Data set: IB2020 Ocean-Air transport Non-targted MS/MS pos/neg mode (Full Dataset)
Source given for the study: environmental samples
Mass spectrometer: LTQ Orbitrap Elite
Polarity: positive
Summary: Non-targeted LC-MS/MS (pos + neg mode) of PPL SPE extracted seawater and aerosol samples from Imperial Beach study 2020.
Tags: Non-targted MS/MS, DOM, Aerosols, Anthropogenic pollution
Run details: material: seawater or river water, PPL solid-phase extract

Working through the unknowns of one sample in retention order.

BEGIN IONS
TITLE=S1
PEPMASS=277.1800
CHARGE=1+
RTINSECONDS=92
176.0917 8
217.0376 4
221.1165 16 C13H17O3+
231.1120 6
235.1685 47 C15H23O2+
249.0636 5
249.1216 3
259.1099 11
260.0905 5
277.1783 100 C17H25O3+ precursor
END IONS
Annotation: Tentative composition C17H25O3+.

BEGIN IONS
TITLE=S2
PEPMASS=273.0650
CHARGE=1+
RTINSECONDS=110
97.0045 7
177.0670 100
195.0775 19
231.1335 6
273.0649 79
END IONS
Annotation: Ranked ion formulas (unconfirmed): C8H19O6P2+ 0.83; C14H15ClNaO2+ 0.10. The first would be C8H18O6P2 as [M+H]+. Under C8H19O6P2+: assigned ions: 177.0670 C7H14O3P+, 97.0045 CH6O3P+. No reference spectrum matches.

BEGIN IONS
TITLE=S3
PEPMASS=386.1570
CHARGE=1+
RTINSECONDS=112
86.0959 5 C5H12N+
104.1064 55 C5H14NO+
184.0726 100 C5H15NO4P+
203.0904 6 C9H15O5+
368.1464 5 C14H27NO8P+
END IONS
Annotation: A weak lead: LPC 6:1;O2, C14H28NO9P, [M+H]+.

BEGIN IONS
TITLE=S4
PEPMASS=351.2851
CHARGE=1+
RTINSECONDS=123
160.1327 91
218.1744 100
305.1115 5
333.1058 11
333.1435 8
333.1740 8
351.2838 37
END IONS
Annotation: By mass alone: 160.1327 C8H18NO2+. Ranked ion formulas (unconfirmed): C17H39N2O5+ 0.11. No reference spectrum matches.

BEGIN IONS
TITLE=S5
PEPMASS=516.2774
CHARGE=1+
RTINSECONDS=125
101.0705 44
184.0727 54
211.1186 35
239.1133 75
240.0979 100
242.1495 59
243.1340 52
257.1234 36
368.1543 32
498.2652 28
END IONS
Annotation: Precursor loses H2O to 498.2652. By mass alone: 101.0705 C4H9N2O+. No formula scored well. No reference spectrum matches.

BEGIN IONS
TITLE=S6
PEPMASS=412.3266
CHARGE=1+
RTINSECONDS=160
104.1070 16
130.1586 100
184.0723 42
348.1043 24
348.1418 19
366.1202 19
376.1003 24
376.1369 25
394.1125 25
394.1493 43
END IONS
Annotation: By mass alone: 130.1586 C8H20N+, 104.1070 C5H14NO+. Commonly read as 104.1070 (choline), though other structures fit. No formula scored well. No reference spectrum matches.

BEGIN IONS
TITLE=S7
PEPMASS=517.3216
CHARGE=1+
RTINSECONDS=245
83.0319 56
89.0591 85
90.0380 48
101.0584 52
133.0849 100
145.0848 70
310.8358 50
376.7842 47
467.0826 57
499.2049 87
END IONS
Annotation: Tentative composition C23H49O12+.

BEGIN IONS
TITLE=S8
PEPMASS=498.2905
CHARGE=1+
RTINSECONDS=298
89.0592 72 C4H9O2+
107.0698 5 C4H11O3+
111.0436 20 C6H7O2+
133.0855 100 C6H13O3+
155.0698 5 C8H11O3+
177.1117 32 C8H17O4+
283.1745 5 C12H27O7+
327.2010 6 C14H31O8+
350.1864 5
371.2262 23 C16H35O9+
END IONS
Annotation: Tentative composition C22H44NO11+. This ion alone may not settle the call.

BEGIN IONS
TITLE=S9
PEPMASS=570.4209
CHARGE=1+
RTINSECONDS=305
244.1901 23 C13H26NO3+
262.2005 19 C13H28NO4+
302.2318 15 C16H32NO4+
320.2422 77 C16H34NO5+
378.2840 96 C19H40NO6+
379.2871 18
436.3256 87 C22H46NO7+
437.3289 20
494.3670 27 C25H52NO8+
570.4192 100 C28H60NO10+ precursor
END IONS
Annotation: Likely formula C28H59NO10 ([M+H]+, ion C28H60NO10+). Likely class: Organooxygen compounds.

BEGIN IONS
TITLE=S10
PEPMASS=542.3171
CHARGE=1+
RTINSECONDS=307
89.0592 78 C4H9O2+
111.0435 15 C6H7O2+
133.0855 100 C6H13O3+
175.0956 15 C8H15O4+
177.1116 31 C8H17O4+
189.1114 11 C9H17O4+
393.2069 13
394.2103 10
401.2155 52
460.3067 20
END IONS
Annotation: Tentative composition C24H48NO12+. This ion alone may not settle the call.

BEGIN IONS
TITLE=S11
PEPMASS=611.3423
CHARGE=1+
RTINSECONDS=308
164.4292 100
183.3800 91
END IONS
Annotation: Composition C33H47N4O7+; not identified further. A better scan would help confirm this.

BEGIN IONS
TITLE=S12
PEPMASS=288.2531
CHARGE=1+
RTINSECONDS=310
85.0281 2 C4H5O2+
104.0702 1 C4H10NO2+
128.0811 1
214.2158 3 C13H28NO+
229.1431 1
270.1113 1
270.2423 10 C16H32NO2+
270.2790 1
279.0218 1
288.2532 100 C16H34NO3+ precursor
END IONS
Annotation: Likely formula C16H33NO3 ([M+H]+, ion C16H34NO3+).

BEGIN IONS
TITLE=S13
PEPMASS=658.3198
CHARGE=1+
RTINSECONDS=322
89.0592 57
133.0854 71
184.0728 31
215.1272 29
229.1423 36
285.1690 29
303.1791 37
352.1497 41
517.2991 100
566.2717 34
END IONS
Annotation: Precursor loses C2H8NO4P to 517.2991. By mass alone: 133.0854 C6H13O3+, 89.0592 C4H9O2+. Commonly read as 133.0854 (polyethylene glycol unit), 89.0592 (polyethylene glycol unit), though other structures fit. Ranked ion formulas (unconfirmed): C33H49NNaO11+ 0.20. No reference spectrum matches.

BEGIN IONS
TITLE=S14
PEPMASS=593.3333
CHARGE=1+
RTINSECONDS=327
343.1643 36 C19H23N2O4+
344.1720 100 C19H24N2O4+•
468.2478 32 C26H34N3O5+
469.2556 15 C28H37O6+
593.3293 22 C33H45N4O6+ precursor
END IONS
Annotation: Likely formula C33H44N4O6 ([M+H]+, ion C33H45N4O6+). Likely class: Tetrapyrroles and derivatives.
Structure candidates for C33H44N4O6 [M+H]+, most likely first: CCC1=C(C)C(Cc2[nH]c(C=C3N=C(CC4NC(=O)C(C)C4CC)C(C)=C3CCC(=O)O)c(CCC(=O)O)c2C)NC1=O (in silico), p=0.16; none of these, p=0.84

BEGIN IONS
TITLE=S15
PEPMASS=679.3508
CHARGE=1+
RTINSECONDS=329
87.0434 7 C4H7O2+
89.0591 39 C4H9O2+
131.0695 5 C6H11O3+
133.0853 29 C6H13O3+
177.1112 4 C8H17O4+
349.1797 5 C23H25O3+
437.2346 10 C20H37O10+
479.2424 4
511.2672 6
679.3502 100 C32H55O15+ precursor
END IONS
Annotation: Tentative composition C32H55O15+.

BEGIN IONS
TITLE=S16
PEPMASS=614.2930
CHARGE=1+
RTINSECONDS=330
184.0728 18 C5H15NO4P+
189.1116 26 C9H17O4+
227.1268 22 C12H19O4+
229.1426 27 C12H21O4+
245.1375 35 C12H21O5+
285.1683 16 C15H25O5+
301.1635 14 C15H25O6+
352.1504 23 C14H27NO7P+
473.2725 100 C24H41O9+
522.2444 16 C23H41NO10P+
END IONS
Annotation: Tentative composition C26H49NO13P+.

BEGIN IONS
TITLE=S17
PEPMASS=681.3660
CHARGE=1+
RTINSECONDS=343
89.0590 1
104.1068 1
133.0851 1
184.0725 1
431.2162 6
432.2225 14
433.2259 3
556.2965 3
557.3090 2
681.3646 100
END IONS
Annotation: Composition C30H58NaO15+; not identified further. This ion alone may not settle the call.

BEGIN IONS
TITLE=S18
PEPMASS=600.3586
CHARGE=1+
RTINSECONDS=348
89.0592 15 C4H9O2+
109.0641 13 C7H9O+
133.0852 16 C6H13O3+
169.0853 100 C9H13O3+
177.1112 11 C8H17O4+
END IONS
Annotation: Tentative composition C27H54NO13+.

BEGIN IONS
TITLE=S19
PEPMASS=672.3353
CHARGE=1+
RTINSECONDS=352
169.0851 35 C9H13O3+
173.1165 31 C9H17O3+
229.1426 92 C12H21O4+
278.1142 31 C11H21NO5P+
285.1691 50 C15H25O5+
303.1796 54 C15H27O6+
352.1501 71 C14H27NO7P+
480.3504 45 C24H50NO8+
531.3136 100 C27H47O10+
580.2887 36
END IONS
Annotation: Tentative composition C29H55NO14P+.

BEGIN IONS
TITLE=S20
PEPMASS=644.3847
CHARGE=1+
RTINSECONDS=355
89.0591 17 C4H9O2+
109.0643 17 C7H9O+
133.0853 29 C6H13O3+
169.0852 100 C9H13O3+
177.1116 10 C8H17O4+
184.0724 7
189.1116 6 C9H17O4+
227.1266 10 C12H19O4+
301.1622 7 C15H25O6+
503.2833 12
END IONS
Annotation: Tentative composition C29H58NO14+.

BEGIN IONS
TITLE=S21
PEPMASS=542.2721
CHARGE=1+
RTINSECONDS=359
97.1005 9 C7H13+
125.0955 23 C8H13O+
133.0853 9 C6H13O3+
171.1012 9 C9H15O3+
189.1115 14 C9H17O4+
199.1320 10 C11H19O3+
203.1270 34 C10H19O4+
259.1528 8 C13H23O5+
401.2125 25
401.2514 100 C21H37O7+
END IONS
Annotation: Tentative composition C23H45NO11P+.

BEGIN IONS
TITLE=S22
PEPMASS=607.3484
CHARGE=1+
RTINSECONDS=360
357.1797 34 C20H25N2O4+
358.1867 100 C20H26N2O4+•
359.1903 54 C15H27N4O6+
360.1932 9
482.2634 18 C27H36N3O5+
483.2683 26
484.2734 13
END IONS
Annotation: Tentative composition C34H47N4O6+.
Structure candidates for C34H46N4O6 [M+H]+, most likely first: CCC1=C(C)C(Cc2[nH]c(C=C3N=C(CC4NC(=O)C(C)C4CC)C(C)=C3CCC(=O)O)c(CCC(=O)OC)c2C)NC1=O (in silico), p=0.14; CCC1=C(C)C(Cc2[nH]c(C=C3N=C(CC4NC(=O)C(C)C4CC)C(C)=C3CCC(=O)OC)c(CCC(=O)O)c2C)NC1=O (in silico), p=0.03; none of these, p=0.83

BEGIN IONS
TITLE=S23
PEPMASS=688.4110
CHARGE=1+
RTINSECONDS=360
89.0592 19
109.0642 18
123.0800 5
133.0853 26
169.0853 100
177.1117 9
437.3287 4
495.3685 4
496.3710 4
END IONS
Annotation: By mass alone: 133.0853 C6H13O3+, 109.0642 C7H9O+, 89.0592 C4H9O2+. Commonly read as 133.0853 (polyethylene glycol unit), 89.0592 (polyethylene glycol unit), though other structures fit. No formula scored well. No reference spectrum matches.

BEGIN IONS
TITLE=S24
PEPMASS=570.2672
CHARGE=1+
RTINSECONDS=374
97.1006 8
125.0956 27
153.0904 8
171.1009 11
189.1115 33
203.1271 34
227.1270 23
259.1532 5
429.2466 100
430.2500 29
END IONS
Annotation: Precursor loses C2H8NO4P to 429.2466. By mass alone: 171.1009 C9H15O3+, 125.0956 C8H13O+, 97.1006 C7H13+. No formula scored well. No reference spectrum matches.

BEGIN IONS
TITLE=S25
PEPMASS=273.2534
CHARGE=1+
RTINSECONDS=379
212.2002 100 C13H26NO+
273.2556 12 C15H33N2O2+ precursor
END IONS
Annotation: Tentative composition C15H33N2O2+.

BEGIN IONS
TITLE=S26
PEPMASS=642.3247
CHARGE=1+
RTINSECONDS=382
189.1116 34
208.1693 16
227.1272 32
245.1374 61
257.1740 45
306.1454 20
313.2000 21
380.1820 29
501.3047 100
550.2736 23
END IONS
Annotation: Precursor loses C2H8NO4P to 501.3047. Ranked ion formulas (unconfirmed): C33H49NNaO10+ 0.24. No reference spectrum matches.

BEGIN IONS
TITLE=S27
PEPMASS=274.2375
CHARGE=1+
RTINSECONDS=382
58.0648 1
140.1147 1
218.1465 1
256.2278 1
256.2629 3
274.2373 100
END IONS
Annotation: Tentative composition C15H32NO3+.

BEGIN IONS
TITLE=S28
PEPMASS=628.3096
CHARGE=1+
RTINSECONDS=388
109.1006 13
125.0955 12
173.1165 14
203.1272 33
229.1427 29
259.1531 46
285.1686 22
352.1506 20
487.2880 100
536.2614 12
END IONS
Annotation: Precursor loses C2H8NO4P to 487.2880. By mass alone: 173.1165 C9H17O3+, 125.0955 C8H13O+, 109.1006 C8H13+. Ranked ion formulas (unconfirmed): C27H51NO13P+ 0.14; C34H46NO10+ 0.12. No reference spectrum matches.

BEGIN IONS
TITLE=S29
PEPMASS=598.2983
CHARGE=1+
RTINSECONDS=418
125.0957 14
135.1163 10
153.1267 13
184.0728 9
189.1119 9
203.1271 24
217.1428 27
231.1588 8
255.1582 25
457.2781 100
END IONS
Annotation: Precursor loses C2H8NO4P to 457.2781. By mass alone: 153.1267 C10H17O+, 135.1163 C10H15+, 125.0957 C8H13O+. No formula scored well. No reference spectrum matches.

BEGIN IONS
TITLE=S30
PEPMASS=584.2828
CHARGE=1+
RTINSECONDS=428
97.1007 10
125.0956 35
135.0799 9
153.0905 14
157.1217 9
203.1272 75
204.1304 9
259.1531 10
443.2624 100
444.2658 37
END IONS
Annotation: Precursor loses C2H8NO4P to 443.2624. By mass alone: 157.1217 C9H17O2+, 135.0799 C9H11O+, 125.0956 C8H13O+, 97.1007 C7H13+. Ranked ion formulas (unconfirmed): C30H43NNaO9+ 0.11. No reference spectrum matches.

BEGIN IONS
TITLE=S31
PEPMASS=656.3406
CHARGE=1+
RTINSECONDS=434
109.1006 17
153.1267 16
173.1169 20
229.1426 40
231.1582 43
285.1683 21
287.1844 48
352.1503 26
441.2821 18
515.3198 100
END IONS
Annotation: Precursor loses C2H8NO4P to 515.3198. By mass alone: 173.1169 C9H17O3+, 153.1267 C10H17O+, 109.1006 C8H13+. Ranked ion formulas (unconfirmed): C29H55NO13P+ 0.29. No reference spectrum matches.

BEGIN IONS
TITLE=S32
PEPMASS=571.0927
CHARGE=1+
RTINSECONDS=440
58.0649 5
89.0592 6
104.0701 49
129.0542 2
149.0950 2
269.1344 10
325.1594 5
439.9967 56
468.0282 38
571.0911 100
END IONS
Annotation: By mass alone: 104.0701 C4H10NO2+, 89.0592 C4H9O2+, 58.0649 C3H8N+. No formula scored well. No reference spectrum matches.

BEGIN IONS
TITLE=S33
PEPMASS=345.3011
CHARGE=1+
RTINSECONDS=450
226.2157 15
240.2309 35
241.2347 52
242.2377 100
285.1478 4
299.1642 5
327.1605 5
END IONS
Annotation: Tentative composition C19H39N2O3+. What was isolated is the M+2 isotope of that ion.

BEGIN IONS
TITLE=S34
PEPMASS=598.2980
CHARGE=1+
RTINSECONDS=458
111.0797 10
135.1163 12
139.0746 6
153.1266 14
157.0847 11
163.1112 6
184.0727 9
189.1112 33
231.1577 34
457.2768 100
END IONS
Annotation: Precursor loses C2H8NO4P to 457.2768. By mass alone: 163.1112 C11H15O+, 153.1266 C10H17O+, 135.1163 C10H15+, 111.0797 C7H11O+. Ranked ion formulas (unconfirmed): C26H49NO12P+ 0.33; C31H45NNaO9+ 0.09. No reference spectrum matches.
